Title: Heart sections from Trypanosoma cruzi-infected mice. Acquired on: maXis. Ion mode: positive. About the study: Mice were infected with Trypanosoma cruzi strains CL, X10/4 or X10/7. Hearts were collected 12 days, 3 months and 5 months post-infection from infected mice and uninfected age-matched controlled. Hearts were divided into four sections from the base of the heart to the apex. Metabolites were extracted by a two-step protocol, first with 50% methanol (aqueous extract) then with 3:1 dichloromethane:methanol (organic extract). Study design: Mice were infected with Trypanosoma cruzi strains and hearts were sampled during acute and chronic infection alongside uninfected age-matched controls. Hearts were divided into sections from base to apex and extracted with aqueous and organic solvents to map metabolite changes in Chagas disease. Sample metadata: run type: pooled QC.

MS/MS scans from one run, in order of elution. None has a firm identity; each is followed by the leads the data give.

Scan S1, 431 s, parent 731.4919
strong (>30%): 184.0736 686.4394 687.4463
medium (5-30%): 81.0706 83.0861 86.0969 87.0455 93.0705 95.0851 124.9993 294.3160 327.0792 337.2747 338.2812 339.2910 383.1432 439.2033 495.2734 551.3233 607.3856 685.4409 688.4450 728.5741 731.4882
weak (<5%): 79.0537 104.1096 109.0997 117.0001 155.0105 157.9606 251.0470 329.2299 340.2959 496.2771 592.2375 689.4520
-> Small ions: 95.0851 C7H11+, 93.0705 C7H9+, 86.0969 C5H12N+, 83.0861 C6H11+, 81.0706 C6H9+. No formula scored well. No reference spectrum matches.

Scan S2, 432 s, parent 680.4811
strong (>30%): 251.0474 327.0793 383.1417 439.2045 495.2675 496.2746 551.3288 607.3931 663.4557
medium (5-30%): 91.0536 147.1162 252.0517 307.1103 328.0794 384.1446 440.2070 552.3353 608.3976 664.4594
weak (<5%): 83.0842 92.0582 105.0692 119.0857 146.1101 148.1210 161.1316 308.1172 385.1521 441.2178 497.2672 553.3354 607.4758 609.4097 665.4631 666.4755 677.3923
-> [M+NH4]+ of C42H63O4P, probably Tris(2,4-di-tert-butylphenyl)phosphate, CC(C)(C)c1ccc(OP(=O)(Oc2ccc(C(C)(C)C)cc2C(C)(C)C)Oc2ccc(C(C)(C)C)cc2C(C)(C)C)c(C(C)(C)C)c1. Likely class: Organic phosphoric acids and derivatives. (p = 0.71).
Chance of each structure for C42H63O4P [M+NH4]+: Tris(2,4-di-tert-butylphenyl)phosphate, CC(C)(C)c1ccc(OP(=O)(Oc2ccc(C(C)(C)C)cc2C(C)(C)C)Oc2ccc(C(C)(C)C)cc2C(C)(C)C)c(C(C)(C)C)c1 0.71; something else 0.29
Peak formulas, by exact mass: 91.0536 = C7H7+; 147.1162 = C11H15+; 251.0474 = C12H12O4P+; 307.1103 = C16H20O4P+; 327.0793 = C18H16O4P+; 383.1417 = C22H24O4P+; 439.2045 = C26H32O4P+; 495.2675 = C30H40O4P+; 496.2746 = C30H41O4P+•; 551.3288 = C34H48O4P+; 552.3353 = C34H49O4P+•; 607.3931 = C38H56O4P+ loss of C4H11N; 663.4557 = C42H64O4P+ loss of NH3

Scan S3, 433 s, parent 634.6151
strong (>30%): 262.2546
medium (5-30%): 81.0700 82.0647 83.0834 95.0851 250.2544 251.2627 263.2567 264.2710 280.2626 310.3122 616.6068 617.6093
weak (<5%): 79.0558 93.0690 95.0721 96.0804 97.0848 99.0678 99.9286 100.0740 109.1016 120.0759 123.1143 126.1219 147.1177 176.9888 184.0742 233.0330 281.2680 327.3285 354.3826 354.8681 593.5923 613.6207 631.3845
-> Composition C41H80NO3+; not identified further. This scan alone may not settle the call.

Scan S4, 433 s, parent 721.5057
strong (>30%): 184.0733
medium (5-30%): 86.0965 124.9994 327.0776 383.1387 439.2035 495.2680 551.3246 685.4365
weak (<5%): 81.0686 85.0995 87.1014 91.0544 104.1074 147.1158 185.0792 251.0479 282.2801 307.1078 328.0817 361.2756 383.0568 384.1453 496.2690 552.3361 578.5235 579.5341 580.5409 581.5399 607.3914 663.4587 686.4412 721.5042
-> Best ion formula, uncertain: C44H70N2O4P+. Another ion of the same compound would help confirm this. (p = 0.75).
Peak formulas, by exact mass: 86.0965 = C5H12N+; 104.1074 = C5H14NO+; 439.2035 = C26H32O4P+; 495.2680 = C30H40O4P+

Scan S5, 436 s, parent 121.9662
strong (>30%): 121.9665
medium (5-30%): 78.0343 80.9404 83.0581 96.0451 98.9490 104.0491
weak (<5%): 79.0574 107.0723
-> Reads as inorganic or metal-containing ion. This scan alone may not settle the call. (p = 0.78)

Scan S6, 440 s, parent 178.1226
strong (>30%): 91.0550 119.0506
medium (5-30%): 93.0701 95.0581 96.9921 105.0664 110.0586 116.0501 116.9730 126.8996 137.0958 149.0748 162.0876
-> C11H16NO+; most likely C11H15NO as [M+H]+. No structure assigned.

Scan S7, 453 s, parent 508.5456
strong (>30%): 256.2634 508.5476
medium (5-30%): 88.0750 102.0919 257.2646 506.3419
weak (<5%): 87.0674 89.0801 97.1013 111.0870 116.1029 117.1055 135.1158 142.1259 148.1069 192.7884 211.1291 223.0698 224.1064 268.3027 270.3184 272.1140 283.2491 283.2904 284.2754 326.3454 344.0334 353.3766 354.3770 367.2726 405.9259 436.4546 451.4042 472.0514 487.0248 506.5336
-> C34H70NO+; most likely C34H69NO as [M+H]+. No structure assigned. (p = 0.80).
Chance of each structure for C34H69NO [M+H]+: N-octadecylhexadecanamide, CCCCCCCCCCCCCCCCCCNC(=O)CCCCCCCCCCCCCCC 0.42; something else 0.58
Peak formulas, by exact mass: 88.0750 = C4H10NO+; 97.1013 = C7H13+; 102.0919 = C5H12NO+; 256.2634 = C16H34NO+; 508.5476 = C34H70NO+ (precursor)

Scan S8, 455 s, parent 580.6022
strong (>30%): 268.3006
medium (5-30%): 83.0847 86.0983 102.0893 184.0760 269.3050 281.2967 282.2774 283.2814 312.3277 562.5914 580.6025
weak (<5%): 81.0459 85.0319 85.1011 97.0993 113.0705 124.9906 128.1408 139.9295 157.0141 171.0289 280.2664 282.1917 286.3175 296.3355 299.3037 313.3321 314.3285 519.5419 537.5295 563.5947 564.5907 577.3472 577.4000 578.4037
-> C38H78NO2+; most likely C38H77NO2 as [M+H]+. No structure assigned. This scan alone may not settle the call. (p = 0.86).
Peak formulas, by exact mass: 83.0847 = C6H11+; 268.3006 = C18H38N+; 562.5914 = C38H76NO+ loss of H2O; 580.6025 = C38H78NO2+ (precursor)

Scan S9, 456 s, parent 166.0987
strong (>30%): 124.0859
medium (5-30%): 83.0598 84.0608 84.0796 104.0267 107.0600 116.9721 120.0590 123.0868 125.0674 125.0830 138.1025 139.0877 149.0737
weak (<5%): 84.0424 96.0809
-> Small ions: 138.1025 C7H12N3+, 107.0600 C6H7N2+. No formula scored well. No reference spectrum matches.

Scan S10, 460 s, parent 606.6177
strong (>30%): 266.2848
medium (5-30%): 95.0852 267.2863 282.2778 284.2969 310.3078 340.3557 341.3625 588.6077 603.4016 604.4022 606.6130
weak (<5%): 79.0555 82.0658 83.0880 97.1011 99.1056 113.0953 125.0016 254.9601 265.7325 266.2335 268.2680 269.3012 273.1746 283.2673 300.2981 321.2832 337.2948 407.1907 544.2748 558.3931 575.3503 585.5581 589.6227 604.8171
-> Best ion formula, uncertain: C40H80NO2+. This scan alone may not settle the call. (p = 0.86).
Peak formulas, by exact mass: 95.0852 = C7H11+; 266.2848 = C18H36N+; 588.6077 = C40H78NO+ loss of H2O; 606.6130 = C40H80NO2+ (precursor)

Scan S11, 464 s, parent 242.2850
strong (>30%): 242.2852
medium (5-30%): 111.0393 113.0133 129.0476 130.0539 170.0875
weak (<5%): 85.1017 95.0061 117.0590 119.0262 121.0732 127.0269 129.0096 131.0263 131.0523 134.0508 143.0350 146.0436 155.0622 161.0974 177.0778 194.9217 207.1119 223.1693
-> Composition C16H36N+; not identified further. This scan alone may not settle the call.

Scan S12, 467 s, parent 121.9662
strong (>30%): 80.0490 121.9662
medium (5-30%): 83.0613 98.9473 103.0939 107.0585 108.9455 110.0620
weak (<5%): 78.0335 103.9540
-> Reads as inorganic or metal-containing ion. This scan alone may not settle the call. (p = 0.78)

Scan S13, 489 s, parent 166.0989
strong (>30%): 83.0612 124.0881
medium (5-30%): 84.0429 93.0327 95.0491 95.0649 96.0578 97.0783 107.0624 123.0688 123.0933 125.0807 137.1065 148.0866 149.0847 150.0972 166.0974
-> C8H12N3O+; most likely C8H11N3O as [M+H]+. No structure assigned.

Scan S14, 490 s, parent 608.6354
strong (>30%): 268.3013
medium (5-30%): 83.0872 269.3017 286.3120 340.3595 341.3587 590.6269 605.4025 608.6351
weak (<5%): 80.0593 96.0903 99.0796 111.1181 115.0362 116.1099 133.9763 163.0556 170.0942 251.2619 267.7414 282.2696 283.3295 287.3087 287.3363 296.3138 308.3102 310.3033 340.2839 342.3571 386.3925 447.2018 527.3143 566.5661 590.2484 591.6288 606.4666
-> Composition C40H82NO2+; not identified further. This scan alone may not settle the call.

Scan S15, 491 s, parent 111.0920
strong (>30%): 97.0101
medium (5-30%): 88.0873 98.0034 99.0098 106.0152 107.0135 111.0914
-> Best ion formula, uncertain: C6H11N2+. May be an in-source fragment. Much of the strong signal is not assigned to this ion.

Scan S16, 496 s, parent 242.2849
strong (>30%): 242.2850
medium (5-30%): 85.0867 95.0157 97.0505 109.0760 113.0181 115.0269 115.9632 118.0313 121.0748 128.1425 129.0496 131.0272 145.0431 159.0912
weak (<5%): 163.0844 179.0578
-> Best ion formula, uncertain: C16H36N+. This scan alone may not settle the call.
